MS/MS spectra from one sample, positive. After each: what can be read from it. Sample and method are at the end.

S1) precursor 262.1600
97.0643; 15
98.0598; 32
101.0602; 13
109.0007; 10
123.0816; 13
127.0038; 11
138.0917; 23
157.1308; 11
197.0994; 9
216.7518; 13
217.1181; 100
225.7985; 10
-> Low-mass fragments fit 101.0602 C5H9O2+. Retention 4.4 min.

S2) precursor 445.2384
123.0415; 28 = C5H8NaO2+
137.0571; 24 = C6H10NaO2+
139.0727; 12 = C6H12NaO2+
179.1039; 7 = C9H16NaO2+
181.0832; 85 = C8H14NaO3+
183.0624; 31 = C7H12NaO4+
193.1191; 7 = C10H18NaO2+
195.0987; 100 = C9H16NaO3+
197.1144; 6 = C9H18NaO3+
237.1455; 27 = C12H22NaO3+
239.1251; 44 = C11H20NaO4+
253.1406; 79 = C12H22NaO4+ loss of C8H16O5
255.1200; 12 = C11H20NaO5+ loss of C9H18O4
297.1667; 16 = C14H26NaO5+ loss of C6H12O4
311.1824; 16 = C15H28NaO5+ loss of C5H10O4
313.1617; 53 = C14H26NaO6+ loss of C6H12O3
371.2037; 45 = C17H32NaO7+ loss of C3H6O2
445.2399; 58 = precursor
-> Tentative composition C20H38NaO9+. Retention 4.4 min.

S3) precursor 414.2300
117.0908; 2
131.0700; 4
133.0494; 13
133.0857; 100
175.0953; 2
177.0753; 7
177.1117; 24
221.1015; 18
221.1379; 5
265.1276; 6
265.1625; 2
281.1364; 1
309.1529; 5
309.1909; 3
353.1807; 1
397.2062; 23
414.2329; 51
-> Candidate ion formulas, none certain: C17H36NO10+ (score 0.34, explains 92%). Precursor loses NH3 to 397.2062. Retention 4.4 min.

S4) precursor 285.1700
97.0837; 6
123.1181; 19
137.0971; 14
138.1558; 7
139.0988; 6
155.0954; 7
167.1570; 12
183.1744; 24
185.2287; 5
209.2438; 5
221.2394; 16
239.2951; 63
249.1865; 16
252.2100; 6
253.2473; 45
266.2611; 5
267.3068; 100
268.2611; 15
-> Precursor loses C6H10O5 to 123.1181. Low-mass fragments fit 137.0971 C9H13O+. Retention 4.5 min.

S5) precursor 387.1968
123.0415; 7 = C5H8NaO2+
137.0570; 5 = C6H10NaO2+
138.0651; 2
139.0727; 1 = C6H12NaO2+
152.0806; 2
165.0881; 2 = C8H14NaO2+
181.0832; 18 = C8H14NaO3+
183.0624; 24 = C7H12NaO4+
195.0987; 27 = C9H16NaO3+ loss of C8H16O5
197.0775; 4 = C8H14NaO4+ loss of C9H18O4
207.0990; 2 = C10H16NaO3+ loss of C7H16O5
239.1251; 4 = C11H20NaO4+ loss of C6H12O4
253.1406; 5 = C12H22NaO4+ loss of C5H10O4
255.1198; 31 = C11H20NaO5+ loss of C6H12O3
255.1575; 1 = C12H24NaO4+ loss of C5H8O4
313.1617; 20 = C14H26NaO6+ loss of C3H6O2
357.1635; 2
387.1988; 100 = precursor
-> C17H32NaO8+; most likely C17H32O8 as [M+Na]+. No structure assigned. Retention 4.4 min.

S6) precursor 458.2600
117.0910; 3
131.0699; 6 = C6H11O3+
133.0494; 15 = C5H9O4+
133.0858; 100 = C6H13O3+
175.0965; 3
177.0757; 4
177.1116; 20 = C8H17O4+
181.0831; 2
221.1016; 12 = C9H17O6+
221.1378; 2
265.1265; 2
284.8210; 1
309.1518; 1
326.1665; 3
353.1803; 2
384.2068; 2
441.2355; 4 = C19H37O11+ loss of NH3
458.2542; 13 = precursor
-> Tentative composition C19H40NO11+. Retention 4.5 min.

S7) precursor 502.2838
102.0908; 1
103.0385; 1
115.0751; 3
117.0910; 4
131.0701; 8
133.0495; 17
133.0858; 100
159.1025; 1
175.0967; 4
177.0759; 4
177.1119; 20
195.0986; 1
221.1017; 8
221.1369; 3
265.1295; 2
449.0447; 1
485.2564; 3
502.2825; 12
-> Candidate ion formulas, none certain: C21H44NO12+ (score 0.76, explains 95%); C25H44NO7S+ (score 0.08, explains 95%). The first would be C21H40O12 as [M+NH4]+. If C21H44NO12+: fragments: 221.1017 C9H17O6+, 177.1119 C8H17O4+, 175.0967 C8H15O4+, 133.0858 C6H13O3+, 133.0495 C5H9O4+, 131.0701 C6H11O3+. Retention 4.5 min.

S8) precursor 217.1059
101.0598; 4 = C5H9O2+ loss of C5H8O3
111.0441; 28 = C6H7O2+ loss of C4H10O3
111.0803; 1
127.0753; 2
129.0546; 4 = C6H9O3+ loss of C4H8O2
155.0702; 78 = C8H11O3+ loss of C2H6O2
161.0955; 1
173.0807; 58 = C8H13O4+ loss of C2H4O
175.1114; 2
189.1273; 1
199.0962; 8 = C10H15O4+ loss of H2O
217.1070; 100 = precursor
-> Tentative composition C10H17O5+. This spectrum alone may not be enough to confirm it. Retention 4.6 min.
Ranked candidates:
Lactone G (AA-DEG), O=C1CCCCC(=O)OCCOCCO1 as [M+H]+ 27%
bis(2-hydroxyethyl) hexanedioate, O=C(CCCCC(=O)OCCO)OCCO as [M+H-H2O]+ 11%
something else 62%

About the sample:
Organism or sample type: Homo sapiens
MS platform: LTQ Orbitrap Velos
Study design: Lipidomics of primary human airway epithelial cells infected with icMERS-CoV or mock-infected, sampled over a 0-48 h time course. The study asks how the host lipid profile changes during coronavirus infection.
Material: primary human airway epithelial cells
Time: 0 h
Treatment: mock infection
Method: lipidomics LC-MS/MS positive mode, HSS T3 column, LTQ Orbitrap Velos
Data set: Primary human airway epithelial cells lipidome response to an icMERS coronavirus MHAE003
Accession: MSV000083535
